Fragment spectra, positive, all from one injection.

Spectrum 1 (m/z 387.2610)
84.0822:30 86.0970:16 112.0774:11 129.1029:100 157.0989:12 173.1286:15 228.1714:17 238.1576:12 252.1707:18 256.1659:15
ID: Ion C18H35N4O5+, likely [M+H]+ of C18H34N4O5; structure open. Retention time: 183 s.
Peaks:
84.0822 = C5H10N+
86.0970 = C5H12N+
112.0774 = C6H10NO+
129.1029 = C6H13N2O+
157.0989 = C7H13N2O2+
228.1714 = C11H22N3O2+
238.1576 = C12H20N3O2+

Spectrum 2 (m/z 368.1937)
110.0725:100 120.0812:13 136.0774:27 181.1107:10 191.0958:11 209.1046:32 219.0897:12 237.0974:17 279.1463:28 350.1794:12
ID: Fragments with one fitting formula: 136.0774 C8H10NO+, 120.0812 C8H10N+. Commonly read as 136.0774 (tyrosine immonium), though other structures fit. No confident formula. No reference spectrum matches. Retention time: 141 s.

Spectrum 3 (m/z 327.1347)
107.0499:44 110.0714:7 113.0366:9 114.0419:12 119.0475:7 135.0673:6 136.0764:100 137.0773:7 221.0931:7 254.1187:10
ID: Fragments with one fitting formula: 110.0714 C5H8N3+, 107.0499 C7H7O+. No confident formula. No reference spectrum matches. Retention time: 119 s.

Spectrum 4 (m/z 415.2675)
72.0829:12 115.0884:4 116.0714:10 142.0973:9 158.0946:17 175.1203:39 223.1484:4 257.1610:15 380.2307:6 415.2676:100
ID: Tentative composition C18H35N6O5+. Retention time: 161 s.
Peaks:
115.0884 = C5H11N2O+
116.0714 = C5H10NO2+
175.1203 = C6H15N4O2+
380.2307 = C18H30N5O4+ (loss of H2O + NH3)
415.2676 = C18H35N6O5+ (precursor)

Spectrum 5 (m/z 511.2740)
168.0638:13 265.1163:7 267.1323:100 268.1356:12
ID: No confident formula. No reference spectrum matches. Retention time: 167 s.

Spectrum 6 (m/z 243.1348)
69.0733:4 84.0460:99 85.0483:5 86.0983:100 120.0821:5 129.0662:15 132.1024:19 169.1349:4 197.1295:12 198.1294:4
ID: Tentative composition C11H19N2O4+. This spectrum alone may not be enough to confirm it. Some main peaks are unassigned, so the spectrum may be mixed. Retention time: 155 s.

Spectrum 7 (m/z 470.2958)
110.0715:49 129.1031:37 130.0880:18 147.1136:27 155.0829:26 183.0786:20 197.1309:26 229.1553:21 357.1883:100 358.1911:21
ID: Fragments with one fitting formula: 155.0829 C7H11N2O2+, 147.1136 C6H15N2O2+, 130.0880 C6H12NO2+, 110.0715 C5H8N3+. Commonly read as 110.0715 (histidine immonium), though other structures fit. No confident formula. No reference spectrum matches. Retention time: 170 s.

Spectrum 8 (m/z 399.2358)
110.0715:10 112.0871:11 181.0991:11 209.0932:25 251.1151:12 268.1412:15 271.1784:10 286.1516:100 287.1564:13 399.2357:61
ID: Ion C17H31N6O5+, likely [M+H]+ of C17H30N6O5; structure open. Retention time: 135 s.

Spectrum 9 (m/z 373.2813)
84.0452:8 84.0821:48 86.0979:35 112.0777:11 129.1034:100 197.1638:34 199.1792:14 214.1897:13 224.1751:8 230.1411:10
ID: Fragments with one fitting formula: 129.1034 C6H13N2O+, 86.0979 C5H12N+, 84.0821 C5H10N+, 84.0452 C4H6NO+. Commonly read as 86.0979 (leucine or isoleucine immonium), 84.0821 (lysine or pipecolate immonium), though other structures fit. Ranked ion formulas (unconfirmed): C18H37N4O4+, score 0.12. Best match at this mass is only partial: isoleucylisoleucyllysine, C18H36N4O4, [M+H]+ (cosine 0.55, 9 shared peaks). Retention time: 104 s.

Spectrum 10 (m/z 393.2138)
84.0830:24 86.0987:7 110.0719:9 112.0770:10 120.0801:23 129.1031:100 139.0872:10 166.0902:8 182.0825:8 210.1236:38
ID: Ion C19H29N4O5+, likely [M+H]+ of C19H28N4O5; structure open. Retention time: 171 s.
Peaks:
110.0719 = C5H8N3+
112.0770 = C6H10NO+
129.1031 = C6H13N2O+
139.0872 = C7H11N2O+
182.0825 = C9H12NO3+

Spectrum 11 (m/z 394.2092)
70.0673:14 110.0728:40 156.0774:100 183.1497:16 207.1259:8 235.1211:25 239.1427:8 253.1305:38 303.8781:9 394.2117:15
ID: Ion C18H28N5O5+, likely [M+H]+ of C18H27N5O5; structure open. Retention time: 180 s.
Peaks:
110.0728 = C5H8N3+
156.0774 = C6H10N3O2+
183.1497 = C10H19N2O+
207.1259 = C10H15N4O+
235.1211 = C11H15N4O2+
253.1305 = C11H17N4O3+
394.2117 = C18H28N5O5+ (precursor)
Ranked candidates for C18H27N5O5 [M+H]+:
CC(C)CC(NC=O)C(=O)N1CCCC1C(=O)NC(Cc1cnc[nH]1)C(=O)O (in silico): 0.11
CCCC(NC(C)=O)C(=O)N1CCCC1C(=O)NC(Cc1cnc[nH]1)C(=O)O (in silico): 0.03
not listed: 0.86

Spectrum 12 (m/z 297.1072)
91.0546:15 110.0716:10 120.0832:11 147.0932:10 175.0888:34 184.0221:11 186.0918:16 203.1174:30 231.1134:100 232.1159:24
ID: Fragments with one fitting formula: 147.0932 C9H11N2+, 110.0716 C5H8N3+, 91.0546 C7H7+. Commonly read as 91.0546 (benzyl or tropylium), though other structures fit. No confident formula. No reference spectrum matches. Retention time: 118 s.

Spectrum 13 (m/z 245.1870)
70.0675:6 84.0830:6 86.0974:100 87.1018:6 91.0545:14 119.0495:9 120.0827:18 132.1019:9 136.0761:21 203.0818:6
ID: Fragments with one fitting formula: 86.0974 C5H12N+. Commonly read as 86.0974 (leucine or isoleucine immonium), though other structures fit. Ranked ion formulas (unconfirmed): C12H25N2O3+, score 0.19. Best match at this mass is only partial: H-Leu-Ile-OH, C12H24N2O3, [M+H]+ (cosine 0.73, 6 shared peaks). Retention time: 182 s.

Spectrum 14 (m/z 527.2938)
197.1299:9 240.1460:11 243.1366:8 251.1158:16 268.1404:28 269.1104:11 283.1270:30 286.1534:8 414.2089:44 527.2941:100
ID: No confident formula. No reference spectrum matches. Retention time: 108 s.

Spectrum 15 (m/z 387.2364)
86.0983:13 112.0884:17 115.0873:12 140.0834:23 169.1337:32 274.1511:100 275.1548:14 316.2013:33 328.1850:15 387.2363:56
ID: Fragments with one fitting formula: 115.0873 C5H11N2O+. No confident formula. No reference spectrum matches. Retention time: 152 s.

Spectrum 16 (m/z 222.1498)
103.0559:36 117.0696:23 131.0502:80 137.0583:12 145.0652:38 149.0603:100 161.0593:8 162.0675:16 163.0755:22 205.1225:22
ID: Ranked ion formulas (unconfirmed): C13H20NO2+, score 0.38. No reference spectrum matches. Retention time: 110 s.

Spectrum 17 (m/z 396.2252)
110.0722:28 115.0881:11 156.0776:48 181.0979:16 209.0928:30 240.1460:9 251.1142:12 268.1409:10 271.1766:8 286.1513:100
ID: Fragments with one fitting formula: 156.0776 C6H10N3O2+, 115.0881 C5H11N2O+, 110.0722 C5H8N3+. Commonly read as 110.0722 (histidine immonium), though other structures fit. No confident formula. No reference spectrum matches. Retention time: 136 s.

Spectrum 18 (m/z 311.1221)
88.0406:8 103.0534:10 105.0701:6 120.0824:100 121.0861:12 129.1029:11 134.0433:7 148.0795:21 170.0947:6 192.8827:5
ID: Fragments with one fitting formula: 120.0824 C8H10N+, 105.0701 C8H9+, 88.0406 C3H6NO2+. Commonly read as 120.0824 (phenylalanine immonium), though other structures fit. No confident formula. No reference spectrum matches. Retention time: 150 s.

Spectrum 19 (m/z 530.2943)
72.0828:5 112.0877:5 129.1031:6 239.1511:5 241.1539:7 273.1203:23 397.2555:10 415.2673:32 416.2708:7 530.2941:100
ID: Fragments with one fitting formula: 129.1031 C6H13N2O+, 112.0877 C5H10N3+. No confident formula. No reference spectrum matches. Retention time: 180 s.

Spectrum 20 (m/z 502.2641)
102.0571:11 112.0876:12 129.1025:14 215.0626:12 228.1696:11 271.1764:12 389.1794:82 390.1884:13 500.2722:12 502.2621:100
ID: Fragments with one fitting formula: 112.0876 C5H10N3+. No confident formula. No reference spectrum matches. Retention time: 120 s.

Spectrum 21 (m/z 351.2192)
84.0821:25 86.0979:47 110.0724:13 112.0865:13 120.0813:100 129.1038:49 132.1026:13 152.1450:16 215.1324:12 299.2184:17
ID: Fragments with one fitting formula: 152.1450 C10H18N+, 129.1038 C6H13N2O+, 120.0813 C8H10N+, 84.0821 C5H10N+. Commonly read as 120.0813 (phenylalanine immonium), 84.0821 (lysine or pipecolate immonium), though other structures fit. No confident formula. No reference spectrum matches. Retention time: 188 s.

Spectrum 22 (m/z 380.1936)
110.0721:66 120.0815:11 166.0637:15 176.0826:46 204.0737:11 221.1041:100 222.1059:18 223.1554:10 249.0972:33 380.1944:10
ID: Tentative composition C17H26N5O5+. Retention time: 123 s.
Peaks:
110.0721 = C5H8N3+
120.0815 = C8H10N+
166.0637 = C9H10O3+•
176.0826 = C9H10N3O+
204.0737 = C5H10N5O4+
221.1041 = C10H13N4O2+
380.1944 = C17H26N5O5+ (precursor)

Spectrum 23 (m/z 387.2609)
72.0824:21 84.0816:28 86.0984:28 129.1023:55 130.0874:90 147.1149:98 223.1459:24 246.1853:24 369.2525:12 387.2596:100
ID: Neutral losses: H2O to 369.2525. Fragments with one fitting formula: 130.0874 C6H12NO2+, 84.0816 C5H10N+. Commonly read as 84.0816 (lysine or pipecolate immonium), though other structures fit. No confident formula. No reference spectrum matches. Retention time: 135 s.

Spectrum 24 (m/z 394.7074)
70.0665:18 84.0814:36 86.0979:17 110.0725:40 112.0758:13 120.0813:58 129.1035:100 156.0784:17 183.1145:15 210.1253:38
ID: Fragments with one fitting formula: 129.1035 C6H13N2O+, 120.0813 C8H10N+, 84.0814 C5H10N+. Commonly read as 120.0813 (phenylalanine immonium), 84.0814 (lysine or pipecolate immonium), though other structures fit. No confident formula. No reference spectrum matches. Retention time: 170 s.

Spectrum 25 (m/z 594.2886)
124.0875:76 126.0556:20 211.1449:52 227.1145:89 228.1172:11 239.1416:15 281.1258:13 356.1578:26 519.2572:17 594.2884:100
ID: Neutral losses: C2H5NO2 to 519.2572. Fragments with one fitting formula: 124.0875 C6H10N3+. Ranked ion formulas (unconfirmed): C25H44N3O13+, score 0.22. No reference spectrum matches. Retention time: 157 s.

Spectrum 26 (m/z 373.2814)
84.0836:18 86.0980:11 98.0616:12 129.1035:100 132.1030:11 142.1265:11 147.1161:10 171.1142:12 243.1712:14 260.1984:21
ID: Ion C18H37N4O4+, likely [M+H]+ of C18H36N4O4; structure open. Retention time: 175 s.
Peaks:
86.0980 = C5H12N+
98.0616 = C5H8NO+
129.1035 = C6H13N2O+
132.1030 = C6H14NO2+
171.1142 = C8H15N2O2+
243.1712 = C12H23N2O3+
260.1984 = C12H26N3O3+
Ranked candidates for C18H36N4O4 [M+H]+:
Ile-Lys-Ile, CCC(C)C(N)C(=O)NC(CCCCN)C(=O)NC(C(=O)O)C(C)CC: 0.30
Lys-Ile-Ile, CCC(C)C(NC(=O)C(NC(=O)C(N)CCCCN)C(C)CC)C(=O)O: 0.07
Leu-Lys-Leu, CC(C)CC(N)C(=O)NC(CCCCN)C(=O)NC(CC(C)C)C(=O)O: 0.05
LLK, CC(C)CC(N)C(=O)NC(CC(C)C)C(=O)NC(CCCCN)C(=O)O: 0.04
CCCCC(NC(=O)C(N)CCCCN)C(=O)NC(CC(C)C)C(=O)O: 0.04
not listed: 0.50

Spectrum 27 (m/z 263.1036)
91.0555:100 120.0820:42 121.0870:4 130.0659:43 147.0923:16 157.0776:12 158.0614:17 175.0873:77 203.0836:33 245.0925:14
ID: [M+H]+ of C13H14N2O4; probably O=C(O)CC1NC(=O)C(Cc2ccccc2)NC1=O or a near isomer. Class: Carboxylic acids and derivatives. Retention time: 120 s.
Peaks:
91.0555 = C7H7+
120.0820 = C8H10N+
130.0659 = C9H8N+
147.0923 = C9H11N2+
157.0776 = C10H9N2+
158.0614 = C10H8NO+
175.0873 = C10H11N2O+ (loss of C3H4O3)
203.0836 = C11H11N2O2+ (loss of C2H4O2)
Ranked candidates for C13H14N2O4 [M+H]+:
O=C(O)CC1NC(=O)C(Cc2ccccc2)NC1=O: 0.71
6-amino-3-benzyl-1,4-oxazocane-2,5,8-trione, NC1CC(=O)OC(=O)C(Cc2ccccc2)NC1=O: 0.04
not listed: 0.25

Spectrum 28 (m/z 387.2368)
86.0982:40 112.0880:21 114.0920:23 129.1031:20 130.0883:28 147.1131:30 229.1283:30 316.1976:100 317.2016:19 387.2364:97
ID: Fragments with one fitting formula: 147.1131 C6H15N2O2+, 129.1031 C6H13N2O+. No confident formula. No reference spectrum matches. Retention time: 131 s.

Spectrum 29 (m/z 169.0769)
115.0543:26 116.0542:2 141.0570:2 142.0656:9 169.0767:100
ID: [M+H]+ of C11H8N2; best candidate, uncertain: Norharman, c1ccc2c(c1)[nH]c1cnccc12. Retention time: 182 s.
Peaks:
115.0543 = C9H7+ (loss of C2H2N2)
142.0656 = C10H8N+ (loss of HCN)
169.0767 = C11H9N2+ (precursor)
Ranked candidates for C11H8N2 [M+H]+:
Norharman, c1ccc2c(c1)[nH]c1cnccc12: 0.53
5-Carboline, c1ccc2c(c1)[nH]c1ccncc12: 0.04
not listed: 0.43

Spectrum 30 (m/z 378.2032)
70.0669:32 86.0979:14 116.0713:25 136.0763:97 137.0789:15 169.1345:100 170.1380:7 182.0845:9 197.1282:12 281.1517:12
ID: [M+H]+ of C19H27N3O5; a weak lead is Pro-Val-Tyr, CC(C)C(NC(=O)C1CCCN1)C(=O)NC(Cc1ccc(O)cc1)C(=O)O or something close to it. Retention time: 100 s.
Peaks:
86.0979 = C5H12N+
116.0713 = C5H10NO2+
136.0763 = C8H10NO+
169.1345 = C9H17N2O+
281.1517 = C14H21N2O4+ (loss of C5H7NO)
Ranked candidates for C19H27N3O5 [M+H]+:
Pro-Val-Tyr, CC(C)C(NC(=O)C1CCCN1)C(=O)NC(Cc1ccc(O)cc1)C(=O)O: 0.65
not listed: 0.35

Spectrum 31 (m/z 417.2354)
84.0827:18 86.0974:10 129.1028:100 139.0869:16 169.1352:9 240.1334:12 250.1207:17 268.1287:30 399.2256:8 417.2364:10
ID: Ion C18H33N4O7+, likely [M+H]+ of C18H32N4O7; structure open. Retention time: 104 s.
Peaks:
86.0974 = C5H12N+
129.1028 = C6H13N2O+
139.0869 = C7H11N2O+
169.1352 = C9H17N2O+
250.1207 = C14H18O4+•
399.2256 = C18H31N4O6+ (loss of H2O)
417.2364 = C18H33N4O7+ (precursor)

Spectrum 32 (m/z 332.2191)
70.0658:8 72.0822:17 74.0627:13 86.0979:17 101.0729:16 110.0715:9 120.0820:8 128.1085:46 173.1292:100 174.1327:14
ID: Ion C15H30N3O5+, likely [M+H]+ of C15H29N3O5; structure open. Class: Carboxylic acids and derivatives. Retention time: 157 s.
Peaks:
70.0658 = C4H8N+
72.0822 = C4H10N+
86.0979 = C5H12N+
110.0715 = C5H8N3+
120.0820 = C8H10N+
128.1085 = C7H14NO+
173.1292 = C8H17N2O2+
Ranked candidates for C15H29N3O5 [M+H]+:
Thr-Val-Ile, CCC(C)C(NC(=O)C(NC(=O)C(N)C(C)O)C(C)C)C(=O)O: 0.19
Thr-Val-Leu, CC(C)CC(NC(=O)C(NC(=O)C(N)C(C)O)C(C)C)C(=O)O: 0.17
not listed: 0.64

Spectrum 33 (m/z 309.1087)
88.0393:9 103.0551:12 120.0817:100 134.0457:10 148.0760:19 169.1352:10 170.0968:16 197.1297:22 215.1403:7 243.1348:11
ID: Ion C14H17N2O6+, likely [M+H]+ of C14H16N2O6; structure open. Class: Carboxylic acids and derivatives. Retention time: 153 s.
Peaks:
88.0393 = C3H6NO2+
103.0551 = C8H7+
120.0817 = C8H10N+
134.0457 = C4H8NO4+
148.0760 = C9H10NO+
170.0968 = C12H12N+
Ranked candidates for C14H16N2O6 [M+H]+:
O=CNC(CC(=O)O)C(=O)NC(Cc1ccccc1)C(=O)O: 0.27
O=CNC(Cc1ccccc1)C(=O)NC(CC(=O)O)C(=O)O (in silico): 0.08
O=CNC(CC(=O)NC(Cc1ccccc1)C(=O)O)C(=O)O: 0.07
not listed: 0.58

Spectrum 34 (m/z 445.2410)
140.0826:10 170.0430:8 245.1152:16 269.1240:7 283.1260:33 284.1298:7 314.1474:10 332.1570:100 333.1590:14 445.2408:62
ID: Fragments with one fitting formula: 140.0826 C6H10N3O+. Ranked ion formulas (unconfirmed): C24H31F2N4O2+, score 0.10. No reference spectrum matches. Retention time: 126 s.

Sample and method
Source given for the study: food metagenome
Mass spectrometer: maXis
Extract: ethanol-water (19:1)
Material: black ant
Method: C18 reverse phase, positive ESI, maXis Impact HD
Study: GFOP - Food - Italy - Italy plate2
Keywords: food, Italy
